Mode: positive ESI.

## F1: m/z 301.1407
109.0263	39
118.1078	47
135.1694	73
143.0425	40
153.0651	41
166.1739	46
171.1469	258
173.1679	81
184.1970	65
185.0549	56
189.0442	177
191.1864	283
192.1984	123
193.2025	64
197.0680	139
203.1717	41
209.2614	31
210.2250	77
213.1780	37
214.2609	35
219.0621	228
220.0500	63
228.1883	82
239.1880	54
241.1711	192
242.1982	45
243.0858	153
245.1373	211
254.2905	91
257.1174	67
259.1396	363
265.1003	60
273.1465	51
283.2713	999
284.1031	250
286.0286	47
Ion formula probably C16H22NaO4+. Some main peaks are unassigned, so the spectrum may be mixed. It comes off at 11.7 min.

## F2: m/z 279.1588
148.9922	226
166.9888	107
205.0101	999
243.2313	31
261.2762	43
Composition C16H23O4+; not identified further. This scan alone may not settle the call. Some main peaks are unassigned, so the spectrum may be mixed. It comes off at 11.7 min.

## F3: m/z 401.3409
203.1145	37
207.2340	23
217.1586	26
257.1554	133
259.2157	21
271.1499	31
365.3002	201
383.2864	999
Composition C27H45O2+; not identified further. This scan alone may not settle the call. Some main peaks are unassigned, so the spectrum may be mixed. It comes off at 11.5 min.

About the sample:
Mass spectrometer: LTQ Velos ETD
Study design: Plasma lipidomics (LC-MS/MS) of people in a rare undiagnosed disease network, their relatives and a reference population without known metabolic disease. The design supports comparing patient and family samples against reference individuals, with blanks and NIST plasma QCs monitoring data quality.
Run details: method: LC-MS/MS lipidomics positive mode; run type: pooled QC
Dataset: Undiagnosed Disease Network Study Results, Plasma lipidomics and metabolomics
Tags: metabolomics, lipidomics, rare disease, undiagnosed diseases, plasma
